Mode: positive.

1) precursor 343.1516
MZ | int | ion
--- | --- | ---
105.0323 | 265 | C7H5O+
106.0377 | 68 | 
163.0742 | 999 | C10H11O2+
164.0774 | 128 | 
165.0810 | 69 | 
170.9732 | 45 | 
229.1065 | 44 | C11H17O5+
279.1166 | 44 | 
326.6665 | 40 | 
340.6901 | 47 | 
341.1915 | 60 | 
ID: Tentatively Di(propylene glycol) dibenzoate, CC(COCC(C)OC(=O)c1ccccc1)OC(=O)c1ccccc1 or a related isomer (C20H22O5, [M+H]+). A better scan would help confirm this. (p = 0.65). Retention 32 s.
Candidates for C20H22O5 [M+H]+, with the chance of each: Di(propylene glycol) dibenzoate, CC(COCC(C)OC(=O)c1ccccc1)OC(=O)c1ccccc1: 42%; 3-(3-benzoyloxypropoxy)propyl benzoate, O=C(OCCCOCCCOC(=O)c1ccccc1)c1ccccc1: 6%; 2-(2-benzoyloxypropoxy)propyl benzoate, CC(COC(=O)c1ccccc1)OCC(C)OC(=O)c1ccccc1: 6%; something else: 46%

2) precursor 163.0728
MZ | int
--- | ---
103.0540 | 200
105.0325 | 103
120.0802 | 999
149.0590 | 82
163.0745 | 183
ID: Ion formula probably C5H11N2O4+. Possibly formed in the source. Some main peaks are unassigned, so the spectrum may be mixed. Retention 34 s.

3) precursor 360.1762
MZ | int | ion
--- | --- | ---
105.0327 | 340 | C7H5O+
106.0358 | 40 | 
163.0744 | 999 | C10H11O2+
164.0777 | 272 | 
ID: Ion formula probably C20H26NO5+. A better scan would help confirm this. (p = 0.68). Retention 57 s.

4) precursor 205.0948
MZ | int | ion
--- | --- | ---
91.0558 | 44 | 
115.0534 | 86 | C9H7+
116.0617 | 55 | 
117.0598 | 157 | 
118.0632 | 111 | C8H8N+
132.0816 | 66 | C9H10N+
141.0592 | 68 | 
142.0634 | 66 | C10H8N+
143.0739 | 128 | 
146.0596 | 432 | C9H8NO+
147.0602 | 45 | 
159.0883 | 74 | 
170.0581 | 52 | C11H8NO+
173.0723 | 44 | 
180.0701 | 45 | 
188.0692 | 999 | C11H10NO2+
189.0715 | 152 | 
205.0931 | 60 | 
ID: Ion formula probably C11H13N2O2+. (p = 0.66). Retention 58 s.
Candidates for C11H12N2O2 [M+H]+, with the chance of each: Tryptophan, NC(Cc1c[nH]c2ccccc12)C(=O)O: 30%; something else: 70%

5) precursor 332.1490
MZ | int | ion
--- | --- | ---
105.0326 | 320 | C7H5O+ benzoyl
106.0351 | 78 | 
120.0630 | 45 | 
149.0592 | 999 | C9H9O2+ (*CCOC(=O)c1ccccc1)
150.0621 | 127 | 
151.0652 | 53 | 
157.0839 | 45 | C8H13O3+
173.1089 | 60 | 
189.0719 | 58 | 
199.0919 | 69 | 
221.0268 | 58 | 
225.1007 | 47 | 
238.9449 | 56 | 
260.0014 | 49 | 
285.0803 | 47 | 
287.0407 | 51 | 
293.0847 | 47 | 
318.1278 | 49 | 
ID: [M+NH4]+ of C18H18O5, probably Diethylene glycol dibenzoate, O=C(OCCOCCOC(=O)c1ccccc1)c1ccccc1. Class: Benzene and substituted derivatives. A better scan would help confirm this. (p = 0.80). Retention 58 s.
Candidates for C18H18O5 [M+NH4]+, with the chance of each: Diethylene glycol dibenzoate, O=C(OCCOCCOC(=O)c1ccccc1)c1ccccc1: 80%; something else: 20%

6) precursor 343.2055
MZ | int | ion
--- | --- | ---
105.0321 | 496 | 
106.0384 | 151 | 
118.0628 | 42 | 
123.0483 | 40 | 
131.0474 | 42 | 
163.0744 | 999 | C10H11O2+
163.9549 | 51 | 
164.0760 | 156 | 
183.0969 | 707 | C8H16NaO3+
183.1296 | 51 | 
184.1031 | 121 | 
189.0800 | 48 | 
255.0466 | 50 | 
283.0429 | 40 | 
317.1072 | 50 | 
341.2602 | 72 | 
ID: The ion is C16H32NaO6+. A better scan would help confirm this. (p = 0.95). Retention 76 s.

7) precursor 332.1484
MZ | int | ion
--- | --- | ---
105.0327 | 358 | C7H5O+
106.0353 | 95 | 
149.0592 | 999 | C9H9O2+
150.0596 | 179 | 
181.0477 | 57 | C9H9O4+
185.1096 | 57 | 
185.1610 | 57 | 
204.1419 | 60 | 
219.0860 | 57 | 
234.1471 | 57 | C14H20NO2+
245.0652 | 57 | 
271.1230 | 57 | 
322.0615 | 72 | 
ID: Tentatively Diethylene glycol dibenzoate, O=C(OCCOCCOC(=O)c1ccccc1)c1ccccc1 or a related isomer (C18H18O5, [M+NH4]+). (p = 0.55). Retention 82 s.
Candidates for C18H18O5 [M+NH4]+, with the chance of each: Diethylene glycol dibenzoate, O=C(OCCOCCOC(=O)c1ccccc1)c1ccccc1: 45%; something else: 55%

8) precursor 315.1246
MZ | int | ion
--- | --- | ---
105.0326 | 274 | C7H5O+
106.0364 | 81 | 
149.0588 | 999 | C9H9O2+
150.0629 | 322 | 
163.0702 | 75 | 
180.0967 | 75 | 
183.1031 | 105 | 
188.9870 | 95 | 
195.0755 | 88 | 
200.2014 | 91 | 
203.9318 | 81 | 
220.8849 | 71 | 
234.1046 | 71 | 
234.1502 | 78 | 
238.0451 | 71 | 
243.2139 | 71 | 
252.1212 | 75 | 
273.0383 | 75 | 
ID: Tentatively Diethylene glycol dibenzoate, O=C(OCCOCCOC(=O)c1ccccc1)c1ccccc1 (C18H18O5, [M+H]+). (p = 0.63). Retention 85 s.
Candidates for C18H18O5 [M+H]+, with the chance of each: Diethylene glycol dibenzoate, O=C(OCCOCCOC(=O)c1ccccc1)c1ccccc1: 63%; something else: 37%

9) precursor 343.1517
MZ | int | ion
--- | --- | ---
105.0329 | 523 | C7H5O+
106.0356 | 108 | 
138.0131 | 47 | 
163.0321 | 76 | 
163.0744 | 999 | C10H11O2+
164.0777 | 97 | 
165.0360 | 47 | 
180.0966 | 52 | 
181.0531 | 47 | 
181.0821 | 144 | 
183.0992 | 651 | C10H15O3+
214.0858 | 70 | 
233.0806 | 56 | C13H13O4+
258.0334 | 58 | 
263.1330 | 47 | 
294.9628 | 47 | 
317.0080 | 47 | 
319.0831 | 56 | 
ID: Tentatively Di(propylene glycol) dibenzoate, CC(COCC(C)OC(=O)c1ccccc1)OC(=O)c1ccccc1 or a related isomer (C20H22O5, [M+H]+). (p = 0.61). Retention 87 s.
Candidates for C20H22O5 [M+H]+, with the chance of each: Di(propylene glycol) dibenzoate, CC(COCC(C)OC(=O)c1ccccc1)OC(=O)c1ccccc1: 31%; 2-(2-benzoyloxypropoxy)propyl benzoate, CC(COC(=O)c1ccccc1)OCC(C)OC(=O)c1ccccc1: 20%; 3-(3-benzoyloxypropoxy)propyl benzoate, O=C(OCCCOCCCOC(=O)c1ccccc1)c1ccccc1: 10%; 3-(2-benzoyloxypropoxy)propyl benzoate, CC(COCCCOC(=O)c1ccccc1)OC(=O)c1ccccc1: 4%; something else: 35%

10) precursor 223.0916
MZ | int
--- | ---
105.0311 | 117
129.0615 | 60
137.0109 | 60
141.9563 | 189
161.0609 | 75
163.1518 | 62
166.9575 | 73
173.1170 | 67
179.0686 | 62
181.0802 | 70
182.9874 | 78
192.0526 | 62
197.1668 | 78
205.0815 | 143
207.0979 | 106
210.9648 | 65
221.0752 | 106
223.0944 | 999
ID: Ion formula probably C10H16NaO4+. Another ion of the same compound would help confirm this. Retention 116 s.

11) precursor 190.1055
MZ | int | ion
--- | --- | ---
103.9559 | 83 | 
106.0665 | 107 | 
112.1128 | 162 | C7H14N+
118.0862 | 131 | C5H12NO2+
119.9781 | 90 | 
128.9850 | 79 | 
142.0669 | 100 | 
142.9807 | 86 | 
144.1015 | 999 | C7H14NO2+
145.1001 | 121 | 
146.0614 | 90 | 
153.0904 | 83 | 
155.1074 | 79 | 
167.9752 | 286 | 
168.0792 | 86 | 
170.9836 | 86 | 
178.0536 | 100 | 
188.1627 | 93 | 
ID: Ion formula probably C8H16NO4+. Class: Carboxylic acids and derivatives. (p = 0.69). Retention 120 s.

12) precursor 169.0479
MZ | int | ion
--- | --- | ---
109.0287 | 177 | C6H5O2+
111.0057 | 96 | C5H3O3+
115.0494 | 33 | 
125.0578 | 147 | C7H9O2+
126.0310 | 125 | 
141.0545 | 743 | C7H9O3+
142.0289 | 31 | 
142.0584 | 160 | 
143.9689 | 32 | 
155.0324 | 32 | C7H7O4+
167.0696 | 42 | 
169.0483 | 999 | C8H9O4+ precursor
ID: Ion formula probably C8H9O4+. (p = 0.63). Retention 121 s.

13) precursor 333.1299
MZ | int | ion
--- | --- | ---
94.0402 | 180 | 
105.0334 | 330 | C7H5O+
121.0695 | 92 | 
122.0339 | 261 | 
123.0412 | 202 | 
124.0520 | 213 | 
137.0588 | 838 | C8H9O2+
149.0598 | 984 | C9H9O2+
150.0616 | 151 | 
165.0644 | 162 | 
167.0692 | 999 | C9H11O3+
168.0719 | 147 | 
179.0712 | 92 | C10H11O3+
187.0672 | 92 | 
239.0899 | 95 | C12H15O5+
271.0953 | 110 | C16H15O4+
311.0580 | 99 | 
315.1092 | 99 | 
ID: Ion formula probably C18H21O6+. A better scan would help confirm this. (p = 0.72). Retention 125 s.

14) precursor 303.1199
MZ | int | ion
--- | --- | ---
94.0405 | 51 | 
122.0360 | 216 | 
137.0592 | 999 | C8H9O2+
138.0621 | 160 | 
153.0722 | 49 | 
253.0806 | 41 | 
285.2743 | 41 | 
ID: Likely formula C17H18O5 ([M+H]+, ion C17H19O5+). (p = 0.74). Retention 126 s.

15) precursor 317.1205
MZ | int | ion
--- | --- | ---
105.0317 | 313 | C7H5O+
149.0589 | 999 | C9H9O2+
150.0613 | 133 | 
167.0693 | 365 | C9H11O3+
179.0320 | 114 | 
182.0555 | 114 | 
185.0792 | 177 | C9H13O4+
194.0553 | 828 | 
197.0795 | 553 | C10H13O4+
198.0810 | 180 | 
209.0789 | 993 | C11H13O4+
210.0835 | 154 | 
221.0796 | 186 | C12H13O4+
227.0904 | 465 | C11H15O5+
235.0955 | 129 | C13H15O4+
251.0922 | 230 | C13H15O5+
263.0900 | 452 | C14H15O5+
281.1001 | 507 | C14H17O6+
ID: Likely formula C14H20O8 ([M+H]+, ion C14H21O8+). (p = 0.87). Retention 136 s.

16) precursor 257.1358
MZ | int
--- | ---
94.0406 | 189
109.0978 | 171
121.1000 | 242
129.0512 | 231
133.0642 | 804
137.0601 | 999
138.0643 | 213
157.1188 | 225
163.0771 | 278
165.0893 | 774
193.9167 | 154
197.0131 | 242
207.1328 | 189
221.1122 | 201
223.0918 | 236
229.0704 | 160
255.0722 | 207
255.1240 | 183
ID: Ion formula probably C13H21O5+. A better scan would help confirm this. Retention 137 s.

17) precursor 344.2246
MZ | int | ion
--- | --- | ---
105.0321 | 359 | C7H5O+
106.0394 | 66 | 
133.0855 | 364 | C6H13O3+ (*CCOCCOCCO)
134.0879 | 82 | 
151.0931 | 64 | 
153.0486 | 61 | 
163.0745 | 999 | C10H11O2+
164.0790 | 177 | 
177.1104 | 255 | C8H17O4+ (*CCOCCOCCOCCO)
187.1075 | 62 | 
211.0759 | 70 | 
215.1018 | 82 | 
221.1376 | 55 | 
247.1271 | 61 | 
283.1807 | 95 | 
315.0785 | 57 | 
327.2010 | 888 | C14H31O8+
328.2057 | 196 | 
ID: [M+NH4]+ of C14H30O8, probably heptaethylene glycol, OCCOCCOCCOCCOCCOCCOCCO. A better scan would help confirm this. (p = 0.74). Retention 137 s.
Candidates for C14H30O8 [M+NH4]+, with the chance of each: heptaethylene glycol, OCCOCCOCCOCCOCCOCCOCCO: 74%; something else: 26%

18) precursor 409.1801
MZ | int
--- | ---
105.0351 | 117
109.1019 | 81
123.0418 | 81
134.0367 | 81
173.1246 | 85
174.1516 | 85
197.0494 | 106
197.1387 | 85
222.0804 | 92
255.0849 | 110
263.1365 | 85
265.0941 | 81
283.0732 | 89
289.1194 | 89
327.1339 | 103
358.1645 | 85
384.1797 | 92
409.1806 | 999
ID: Ion formula probably C19H30NaO8+. Another ion of the same compound would help confirm this. Retention 141 s.

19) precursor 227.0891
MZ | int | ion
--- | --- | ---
99.0438 | 311 | C5H7O2+
107.0850 | 120 | C8H11+
123.0425 | 122 | C7H7O2+
127.0737 | 100 | C7H11O2+
138.0300 | 193 | 
140.0447 | 492 | 
151.1116 | 157 | 
153.0908 | 201 | C9H13O2+
155.0698 | 999 | C8H11O3+
157.9847 | 115 | 
169.1206 | 399 | 
173.0836 | 147 | 
175.1131 | 140 | 
181.0491 | 551 | C9H9O4+
193.1237 | 145 | 
209.0784 | 446 | C11H13O4+
225.1134 | 130 | 
227.0905 | 387 | C11H15O5+ precursor
ID: Ion formula probably C11H15O5+. (p = 0.71). Retention 142 s.
Candidates for C11H14O5 [M+H]+, with the chance of each: COc1cc(C(=O)CCO)cc(OC)c1O: 32%; something else: 68%

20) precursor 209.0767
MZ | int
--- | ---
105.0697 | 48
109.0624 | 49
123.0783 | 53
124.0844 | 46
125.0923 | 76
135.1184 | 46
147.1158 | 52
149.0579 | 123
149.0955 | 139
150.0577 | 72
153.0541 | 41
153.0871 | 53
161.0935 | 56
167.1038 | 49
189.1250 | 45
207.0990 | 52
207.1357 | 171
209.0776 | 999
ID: The ion is C9H14NaO4+. Another ion of the same compound would help confirm this. Retention 144 s.

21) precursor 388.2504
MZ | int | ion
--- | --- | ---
117.0713 | 50 | 
133.0850 | 336 | C6H13O3+ (*CCOCCOCCO)
135.0999 | 50 | C6H15O3+ (*CCOCCOCCO)
149.0609 | 50 | 
166.0773 | 52 | 
177.1101 | 334 | C8H17O4+ (*CCOCCOCCOCCO)
178.1160 | 75 | 
189.1193 | 63 | 
207.1387 | 63 | C13H19O2+
209.1497 | 54 | 
221.1365 | 136 | 
227.1646 | 73 | C13H23O3+
283.1772 | 106 | 
318.0782 | 52 | 
327.2074 | 60 | 
371.2244 | 999 | C16H35O9+
372.2283 | 199 | 
388.2506 | 138 | C16H38NO9+ precursor
ID: [M+NH4]+ of C16H34O9, probably Octaethylene glycol, OCCOCCOCCOCCOCCOCCOCCOCCO. A better scan would help confirm this. (p = 0.70). Retention 146 s.
Candidates for C16H34O9 [M+NH4]+, with the chance of each: Octaethylene glycol, OCCOCCOCCOCCOCCOCCOCCOCCO: 70%; something else: 30%

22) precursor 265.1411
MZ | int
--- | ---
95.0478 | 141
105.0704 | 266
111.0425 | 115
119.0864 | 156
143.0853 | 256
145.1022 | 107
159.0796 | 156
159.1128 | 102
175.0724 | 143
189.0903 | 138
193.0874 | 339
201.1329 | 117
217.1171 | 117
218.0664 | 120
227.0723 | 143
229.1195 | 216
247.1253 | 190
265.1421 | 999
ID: Ion formula probably C15H21O4+. Retention 148 s.

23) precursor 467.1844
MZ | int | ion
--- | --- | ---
123.0419 | 72 | 
169.0498 | 76 | C8H9O4+
199.1117 | 72 | C14H15O+
208.0782 | 72 | 
215.0297 | 90 | C10H8NaO4+
217.0577 | 76 | 
249.1189 | 86 | 
253.0695 | 83 | 
271.0875 | 93 | 
280.1208 | 72 | 
281.1447 | 117 | 
283.1482 | 86 | C13H24NaO5+
302.0875 | 79 | 
314.1230 | 90 | 
365.2201 | 72 | 
400.2594 | 90 | 
432.1706 | 79 | 
467.1888 | 999 | 
ID: Ion formula probably C21H32NaO10+. Another ion of the same compound would help confirm this. (p = 0.69). Retention 150 s.

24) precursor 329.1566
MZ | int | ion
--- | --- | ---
105.0313 | 193 | C7H5O+
107.0479 | 999 | C7H7O+
108.0519 | 106 | 
119.0478 | 113 | C8H7O+
131.0522 | 225 | 
145.0506 | 123 | C6H9O4+
149.0587 | 552 | C9H9O2+
149.0966 | 355 | C10H13O+
165.0767 | 102 | C6H13O5+
173.0578 | 200 | C11H9O2+
197.0990 | 158 | C7H17O6+
203.0717 | 106 | 
205.1216 | 109 | C13H17O2+
215.0698 | 134 | C13H11O3+
215.1037 | 260 | C14H15O2+
233.0806 | 236 | C13H13O4+
234.0942 | 109 | 
234.1199 | 113 | 
ID: Ion formula probably C16H25O7+. (p = 0.56). Retention 151 s.
Candidates for C16H24O7 [M+H]+, with the chance of each: CC(O)CCc1ccc(OC2OC(CO)C(O)C(O)C2O)cc1: 30%; Rhododendrin, CC(CCc1ccc(O)cc1)OC1OC(CO)C(O)C(O)C1O: 7%; something else: 63%

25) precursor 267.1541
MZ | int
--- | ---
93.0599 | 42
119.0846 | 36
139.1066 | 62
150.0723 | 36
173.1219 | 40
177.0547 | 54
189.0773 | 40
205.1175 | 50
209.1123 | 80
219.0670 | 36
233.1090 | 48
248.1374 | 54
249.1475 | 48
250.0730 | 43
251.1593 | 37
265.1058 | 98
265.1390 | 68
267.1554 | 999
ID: Ion formula probably C13H24NaO4+. A better scan would help confirm this. Retention 152 s.

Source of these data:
Organism or sample type: Homo sapiens
Acquired on: maXis
Material: skin swab
Data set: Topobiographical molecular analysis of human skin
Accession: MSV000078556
